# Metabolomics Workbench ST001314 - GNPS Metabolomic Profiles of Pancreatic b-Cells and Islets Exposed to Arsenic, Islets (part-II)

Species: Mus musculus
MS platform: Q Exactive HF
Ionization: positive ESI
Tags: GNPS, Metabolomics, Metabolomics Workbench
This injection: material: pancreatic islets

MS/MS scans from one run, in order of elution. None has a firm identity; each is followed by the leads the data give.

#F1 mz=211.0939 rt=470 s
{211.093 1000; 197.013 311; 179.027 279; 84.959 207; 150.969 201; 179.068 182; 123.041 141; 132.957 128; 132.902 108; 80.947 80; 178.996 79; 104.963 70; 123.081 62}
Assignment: Composition C9H16NaO4+; not identified further. Another ion of the same compound would help confirm this.

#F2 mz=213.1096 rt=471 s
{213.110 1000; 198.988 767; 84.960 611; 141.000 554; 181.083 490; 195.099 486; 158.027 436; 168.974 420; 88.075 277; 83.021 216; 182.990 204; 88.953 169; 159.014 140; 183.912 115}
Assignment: Ion formula probably C9H18NaO4+. The call may need more than this one scan. Some main peaks are unassigned, so the spectrum may be mixed.

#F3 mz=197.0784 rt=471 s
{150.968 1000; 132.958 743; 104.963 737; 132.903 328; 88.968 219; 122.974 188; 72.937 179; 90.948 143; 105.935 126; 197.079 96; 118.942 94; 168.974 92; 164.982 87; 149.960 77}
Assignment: Reads as inorganic or metal-containing ion.

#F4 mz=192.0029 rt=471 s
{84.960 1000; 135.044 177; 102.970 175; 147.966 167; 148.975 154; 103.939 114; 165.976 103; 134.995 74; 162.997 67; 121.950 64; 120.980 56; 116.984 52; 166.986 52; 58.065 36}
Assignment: Reads as inorganic or metal-containing ion.

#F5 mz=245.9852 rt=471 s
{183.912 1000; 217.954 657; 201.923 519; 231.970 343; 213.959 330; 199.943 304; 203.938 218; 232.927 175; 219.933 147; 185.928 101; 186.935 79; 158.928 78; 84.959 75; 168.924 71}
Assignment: Reads as inorganic or metal-containing ion.

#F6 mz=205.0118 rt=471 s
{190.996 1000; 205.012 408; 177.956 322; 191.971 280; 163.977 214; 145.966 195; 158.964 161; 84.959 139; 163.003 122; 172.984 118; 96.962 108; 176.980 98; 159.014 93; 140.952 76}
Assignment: Reads as inorganic or metal-containing ion.

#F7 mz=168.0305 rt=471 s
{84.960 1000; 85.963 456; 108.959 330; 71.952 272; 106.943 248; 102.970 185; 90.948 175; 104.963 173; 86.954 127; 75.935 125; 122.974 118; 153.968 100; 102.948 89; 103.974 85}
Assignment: Reads as inorganic or metal-containing ion.

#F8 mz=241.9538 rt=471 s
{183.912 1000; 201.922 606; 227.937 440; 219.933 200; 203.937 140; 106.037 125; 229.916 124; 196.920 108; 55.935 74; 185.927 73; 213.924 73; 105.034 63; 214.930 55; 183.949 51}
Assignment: Reads as inorganic or metal-containing ion.

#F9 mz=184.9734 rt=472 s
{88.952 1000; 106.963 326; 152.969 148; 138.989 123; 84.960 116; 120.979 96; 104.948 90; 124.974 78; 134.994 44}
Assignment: Reads as inorganic or metal-containing ion.

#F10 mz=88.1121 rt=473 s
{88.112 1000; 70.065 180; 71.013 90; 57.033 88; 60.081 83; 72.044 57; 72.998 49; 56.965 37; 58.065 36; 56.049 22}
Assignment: Likely formula C5H13N ([M+H]+, ion C5H14N+).

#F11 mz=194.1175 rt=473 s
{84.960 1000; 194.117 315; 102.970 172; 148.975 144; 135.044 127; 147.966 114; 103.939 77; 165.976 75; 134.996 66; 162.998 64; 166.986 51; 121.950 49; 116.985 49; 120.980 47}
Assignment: Ion formula probably C11H16NO2+. The call may need more than this one scan. Some main peaks are unassigned, so the spectrum may be mixed.

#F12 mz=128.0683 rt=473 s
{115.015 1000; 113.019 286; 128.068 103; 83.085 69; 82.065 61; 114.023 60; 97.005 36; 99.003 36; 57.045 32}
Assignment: Composition C4H11NNaO2+; not identified further. Another ion of the same compound would help confirm this. Some main peaks are unassigned, so the spectrum may be mixed.

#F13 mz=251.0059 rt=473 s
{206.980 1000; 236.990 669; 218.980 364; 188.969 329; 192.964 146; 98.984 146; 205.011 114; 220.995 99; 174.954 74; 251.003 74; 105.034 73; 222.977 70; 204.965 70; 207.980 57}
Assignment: Reads as inorganic or metal-containing ion.

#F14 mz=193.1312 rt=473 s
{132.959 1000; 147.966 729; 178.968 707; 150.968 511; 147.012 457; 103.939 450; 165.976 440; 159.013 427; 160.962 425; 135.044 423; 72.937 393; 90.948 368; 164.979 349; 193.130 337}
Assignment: Reads as inorganic or metal-containing ion.

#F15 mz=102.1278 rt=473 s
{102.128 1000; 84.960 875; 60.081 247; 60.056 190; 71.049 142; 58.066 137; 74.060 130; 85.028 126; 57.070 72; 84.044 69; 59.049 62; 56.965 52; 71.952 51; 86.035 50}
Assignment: Likely formula C6H15N ([M+H]+, ion C6H16N+).

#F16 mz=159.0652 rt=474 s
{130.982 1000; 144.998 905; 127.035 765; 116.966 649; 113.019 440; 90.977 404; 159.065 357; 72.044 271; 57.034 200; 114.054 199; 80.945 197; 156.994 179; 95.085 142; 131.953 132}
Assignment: Ion formula probably C7H11O4+. May be an in-source fragment. Some main peaks are unassigned, so the spectrum may be mixed.

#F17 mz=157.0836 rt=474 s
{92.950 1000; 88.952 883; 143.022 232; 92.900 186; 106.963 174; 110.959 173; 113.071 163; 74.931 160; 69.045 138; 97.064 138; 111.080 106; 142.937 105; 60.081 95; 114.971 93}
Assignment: Unknown.

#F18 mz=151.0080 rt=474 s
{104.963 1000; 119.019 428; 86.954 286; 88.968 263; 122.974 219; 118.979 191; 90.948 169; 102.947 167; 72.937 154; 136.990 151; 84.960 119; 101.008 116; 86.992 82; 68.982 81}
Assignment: Reads as inorganic or metal-containing ion.

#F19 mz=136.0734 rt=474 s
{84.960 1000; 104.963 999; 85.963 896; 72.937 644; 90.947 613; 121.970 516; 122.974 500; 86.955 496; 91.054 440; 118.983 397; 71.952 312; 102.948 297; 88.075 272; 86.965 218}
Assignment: Reads as inorganic or metal-containing ion.

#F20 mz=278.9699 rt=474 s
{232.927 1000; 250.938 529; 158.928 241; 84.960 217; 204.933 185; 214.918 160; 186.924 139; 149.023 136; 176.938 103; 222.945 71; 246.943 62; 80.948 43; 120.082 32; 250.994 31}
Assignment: Reads as inorganic or metal-containing ion.

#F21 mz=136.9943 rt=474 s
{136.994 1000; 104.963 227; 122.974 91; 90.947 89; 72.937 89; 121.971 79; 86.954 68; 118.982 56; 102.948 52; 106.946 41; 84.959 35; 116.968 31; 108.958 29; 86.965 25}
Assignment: Reads as inorganic or metal-containing ion.

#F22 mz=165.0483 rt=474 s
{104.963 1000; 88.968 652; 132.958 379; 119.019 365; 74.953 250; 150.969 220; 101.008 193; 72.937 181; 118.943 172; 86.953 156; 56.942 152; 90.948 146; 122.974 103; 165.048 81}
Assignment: Reads as inorganic or metal-containing ion.

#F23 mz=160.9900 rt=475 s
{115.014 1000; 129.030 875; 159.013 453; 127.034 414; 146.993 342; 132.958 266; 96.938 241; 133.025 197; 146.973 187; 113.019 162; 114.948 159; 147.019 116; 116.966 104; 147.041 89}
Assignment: Reads as magnesium adduct ion (MgC7H5OS+).

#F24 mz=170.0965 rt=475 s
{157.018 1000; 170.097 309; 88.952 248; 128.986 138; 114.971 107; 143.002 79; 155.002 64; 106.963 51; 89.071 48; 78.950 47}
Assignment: Ion formula probably C12H12N+. Some main peaks are unassigned, so the spectrum may be mixed.

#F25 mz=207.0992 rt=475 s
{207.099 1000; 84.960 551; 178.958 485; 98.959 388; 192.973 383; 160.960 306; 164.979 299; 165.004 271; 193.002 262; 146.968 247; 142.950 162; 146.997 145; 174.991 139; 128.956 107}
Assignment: Unknown.

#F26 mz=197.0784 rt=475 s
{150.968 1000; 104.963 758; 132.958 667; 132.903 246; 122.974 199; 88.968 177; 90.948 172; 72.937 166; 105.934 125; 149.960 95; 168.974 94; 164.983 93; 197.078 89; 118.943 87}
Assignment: Reads as inorganic or metal-containing ion.

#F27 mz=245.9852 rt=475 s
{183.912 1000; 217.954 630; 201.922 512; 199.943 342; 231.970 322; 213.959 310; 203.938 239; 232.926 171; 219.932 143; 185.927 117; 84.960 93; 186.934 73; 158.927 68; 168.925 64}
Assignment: Reads as inorganic or metal-containing ion.

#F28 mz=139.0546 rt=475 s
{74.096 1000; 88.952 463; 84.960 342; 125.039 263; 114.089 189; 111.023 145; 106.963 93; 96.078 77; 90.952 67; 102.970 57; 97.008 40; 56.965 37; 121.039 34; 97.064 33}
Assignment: Precursor loses C2H4 to 111.023.

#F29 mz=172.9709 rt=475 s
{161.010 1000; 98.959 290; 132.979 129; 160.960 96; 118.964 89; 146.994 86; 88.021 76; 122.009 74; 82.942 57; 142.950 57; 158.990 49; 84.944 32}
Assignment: Reads as inorganic or metal-containing ion.
